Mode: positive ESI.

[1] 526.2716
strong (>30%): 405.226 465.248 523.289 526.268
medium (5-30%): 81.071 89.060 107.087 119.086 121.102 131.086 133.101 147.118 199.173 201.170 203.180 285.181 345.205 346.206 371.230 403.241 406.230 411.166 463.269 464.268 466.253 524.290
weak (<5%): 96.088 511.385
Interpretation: Low-mass fragments fit 147.118 C11H15+, 131.086 C10H11+, 121.102 C9H13+, 119.086 C9H11+, 89.060 C4H9O2+, 81.071 C6H9+. Retention 352 s.

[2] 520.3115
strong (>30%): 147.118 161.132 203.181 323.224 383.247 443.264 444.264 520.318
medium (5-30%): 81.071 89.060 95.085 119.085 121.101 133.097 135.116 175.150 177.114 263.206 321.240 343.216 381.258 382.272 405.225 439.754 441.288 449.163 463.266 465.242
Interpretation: The ion is C25H46NO10+. A better scan would help confirm this. (p = 0.93). Retention 353 s.
Peaks:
- 520.318 = C25H46NO10+ precursor
- 443.264 = C23H39O8+ (C2H7NO2 lost)
- 441.288 = C24H41O7+ (CH5NO3 lost)
- 382.272 = C22H38O5+•
- 323.224 = C19H31O4+
- 203.181 = C15H23+
- 177.114 = C11H15NO+•
- 175.150 = C13H19+
- 161.132 = C12H17+
- 147.118 = C11H15+
- 121.101 = C9H13+
- 95.085 = C7H11+
- 89.060 = C4H9O2+

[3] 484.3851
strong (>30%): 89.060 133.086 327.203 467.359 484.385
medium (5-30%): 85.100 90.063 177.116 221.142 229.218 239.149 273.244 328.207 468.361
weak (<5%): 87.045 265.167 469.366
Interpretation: Tentatively CCCCCCCCCCOCCOCCOCCOCCOCCOCCOCCO or a related isomer (C24H50O8, [M+NH4]+). Class: Organooxygen compounds. (p = 0.57). Retention 355 s.
Structure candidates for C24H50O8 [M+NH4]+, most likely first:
- CCCCCCCCCCOCCOCCOCCOCCOCCOCCOCCO: 57%
- CC(C)CCCCCCCOCCOCCOCCOCCOCCOCCOCCO: 6%
- none of these: 37%
Peaks:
- 484.385 = C24H54NO8+ precursor
- 467.359 = C24H51O8+ (NH3 lost)
- 327.203 = C14H31O8+
- 265.167 = C12H25O6+
- 239.149 = C10H23O6+
- 229.218 = C14H29O2+
- 177.116 = C11H15NO+•
- 89.060 = C4H9O2+
- 87.045 = C4H7O2+

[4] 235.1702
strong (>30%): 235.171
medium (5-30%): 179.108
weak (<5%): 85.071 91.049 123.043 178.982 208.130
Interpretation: Likely 3,5-Ditert-butyl-4-hydroxybenzaldehyde, CC(C)(C)c1cc(C=O)cc(C(C)(C)C)c1O (C15H22O2, [M+H]+). A better scan would help confirm this. (p = 0.74). Retention 355 s.
Structure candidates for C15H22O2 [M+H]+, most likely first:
- 3,5-Ditert-butyl-4-hydroxybenzaldehyde, CC(C)(C)c1cc(C=O)cc(C(C)(C)C)c1O: 74%
- 3,5-Di-tert-butylsalicylaldehyde, CC(C)(C)c1cc(C=O)c(O)c(C(C)(C)C)c1: 11%
- none of these: 15%
Peaks:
- 235.171 = C15H23O2+ precursor
- 179.108 = C11H15O2+ from *c1cc(C=O)cc(C(C)(C)C)c1O

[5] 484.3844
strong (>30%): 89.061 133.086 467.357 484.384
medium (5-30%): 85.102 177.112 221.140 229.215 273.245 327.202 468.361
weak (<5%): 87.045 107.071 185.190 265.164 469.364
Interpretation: Tentatively CCCCCCCCCCOCCOCCOCCOCCOCCOCCOCCO or a related isomer (C24H50O8, [M+NH4]+). Class: Organooxygen compounds. (p = 0.57). Retention 356 s.
Structure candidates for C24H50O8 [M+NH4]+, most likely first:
- CCCCCCCCCCOCCOCCOCCOCCOCCOCCOCCO: 57%
- CC(C)CCCCCCCOCCOCCOCCOCCOCCOCCOCCO: 6%
- none of these: 37%
Peaks:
- 484.384 = C24H54NO8+ precursor
- 467.357 = C24H51O8+ (NH3 lost)
- 327.202 = C14H31O8+
- 221.140 = C10H21O5+
- 185.190 = C12H25O+
- 177.112 = C8H17O4+
- 107.071 = C4H11O3+
- 87.045 = C4H7O2+
- 85.102 = C6H13+

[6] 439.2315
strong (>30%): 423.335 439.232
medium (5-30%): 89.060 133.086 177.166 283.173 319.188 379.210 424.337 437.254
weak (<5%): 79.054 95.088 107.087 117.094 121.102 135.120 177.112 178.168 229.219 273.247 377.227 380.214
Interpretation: Ion C21H36NaO8+, likely [M+Na]+ of C21H36O8; structure open. Retention 358 s.

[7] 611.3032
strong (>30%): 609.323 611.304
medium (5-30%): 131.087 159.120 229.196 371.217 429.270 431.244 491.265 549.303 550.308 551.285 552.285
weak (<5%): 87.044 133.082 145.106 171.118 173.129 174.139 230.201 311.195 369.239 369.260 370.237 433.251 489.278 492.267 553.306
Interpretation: Ion formula probably C29H48NaO12+. A better scan would help confirm this. (p = 0.82). Retention 358 s.
Peaks:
- 611.304 = C29H48NaO12+ precursor
- 553.306 = C29H45O10+ (H3NaO2 lost)
- 551.285 = C27H44NaO10+ (C2H4O2 lost)
- 549.303 = C28H46NaO9+ (CH2O3 lost)
- 431.244 = C23H36NaO6+
- 429.270 = C19H41O10+
- 369.260 = C19H38NaO5+
- 369.239 = C22H34NaO3+
- 229.196 = C17H25+
- 171.118 = C13H15+
- 131.087 = C10H11+
- 87.044 = C4H7O2+

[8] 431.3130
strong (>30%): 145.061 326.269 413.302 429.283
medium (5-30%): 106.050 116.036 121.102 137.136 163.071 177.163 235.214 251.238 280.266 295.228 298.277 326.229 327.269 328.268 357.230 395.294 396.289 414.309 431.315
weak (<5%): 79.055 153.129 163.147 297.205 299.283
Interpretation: Ion formula probably C27H43O4+. A better scan would help confirm this. Some main peaks are unassigned, so the spectrum may be mixed. Retention 359 s.

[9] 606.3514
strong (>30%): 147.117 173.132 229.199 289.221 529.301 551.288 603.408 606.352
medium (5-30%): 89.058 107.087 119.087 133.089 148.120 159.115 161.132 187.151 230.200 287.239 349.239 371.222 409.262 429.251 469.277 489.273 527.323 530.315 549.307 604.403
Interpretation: Ion formula probably C29H52NO12+. A better scan would help confirm this. Retention 359 s.

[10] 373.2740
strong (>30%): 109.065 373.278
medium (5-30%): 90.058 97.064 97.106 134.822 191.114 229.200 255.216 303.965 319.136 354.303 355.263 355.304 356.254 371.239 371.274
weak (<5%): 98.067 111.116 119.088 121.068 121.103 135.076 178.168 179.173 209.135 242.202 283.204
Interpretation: The ion is C24H37O3+. Retention 359 s.

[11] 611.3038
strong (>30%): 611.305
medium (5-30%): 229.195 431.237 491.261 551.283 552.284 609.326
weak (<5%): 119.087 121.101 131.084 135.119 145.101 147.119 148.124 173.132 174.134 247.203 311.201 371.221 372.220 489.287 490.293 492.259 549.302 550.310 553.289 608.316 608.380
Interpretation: Ion formula probably C29H48NaO12+. A better scan would help confirm this. (p = 0.82). Retention 359 s.
Peaks:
- 611.305 = C29H48NaO12+ precursor
- 551.283 = C27H44NaO10+ (C2H4O2 lost)
- 549.302 = C28H46NaO9+ (CH2O3 lost)
- 491.261 = C25H40NaO8+
- 371.221 = C21H32NaO4+
- 247.203 = C15H28NaO+
- 145.101 = C11H13+
- 121.101 = C9H13+
- 119.087 = C9H11+

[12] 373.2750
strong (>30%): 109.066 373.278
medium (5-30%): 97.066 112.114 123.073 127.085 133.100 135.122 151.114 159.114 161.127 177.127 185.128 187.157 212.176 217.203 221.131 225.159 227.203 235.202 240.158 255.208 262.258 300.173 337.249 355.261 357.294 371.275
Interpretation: Not annotated. Retention 359 s.

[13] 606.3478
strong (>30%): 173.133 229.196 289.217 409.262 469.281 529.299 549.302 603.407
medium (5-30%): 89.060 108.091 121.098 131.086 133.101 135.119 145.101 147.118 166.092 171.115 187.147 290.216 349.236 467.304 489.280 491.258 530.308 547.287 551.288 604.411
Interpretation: Ion formula probably C29H52NO12+. A better scan would help confirm this. Retention 359 s.

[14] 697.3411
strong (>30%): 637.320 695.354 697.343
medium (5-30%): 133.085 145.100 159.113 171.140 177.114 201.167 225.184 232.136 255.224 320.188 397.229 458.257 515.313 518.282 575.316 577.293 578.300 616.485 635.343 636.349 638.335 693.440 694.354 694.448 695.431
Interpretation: Ion formula probably C33H54NaO14+. A better scan would help confirm this. Retention 360 s.

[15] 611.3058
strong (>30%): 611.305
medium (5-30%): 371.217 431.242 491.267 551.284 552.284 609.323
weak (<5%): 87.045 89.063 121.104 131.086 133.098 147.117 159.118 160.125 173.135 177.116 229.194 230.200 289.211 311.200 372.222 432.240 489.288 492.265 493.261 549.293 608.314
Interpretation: Ion formula probably C29H48NaO12+. A better scan would help confirm this. (p = 0.86). Retention 360 s.
Peaks:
- 611.305 = C29H48NaO12+ precursor
- 551.284 = C27H44NaO10+ (C2H4O2 lost)
- 491.267 = C27H39O8+
- 489.288 = C28H41O7+
- 432.240 = C21H36O9+•
- 431.242 = C23H36NaO6+
- 159.118 = C12H15+
- 147.117 = C11H15+
- 131.086 = C10H11+
- 87.045 = C4H7O2+

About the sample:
Sample origin: Homo sapiens
MS platform: maXis impact HD
Material: stool (fecal swab)
Extract: 90% ethanol-water
Method: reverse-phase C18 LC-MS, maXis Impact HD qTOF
Dataset: American Gut Phase 1 - Metabolomics
Keywords: human, stool, fecal, metabolome
Repository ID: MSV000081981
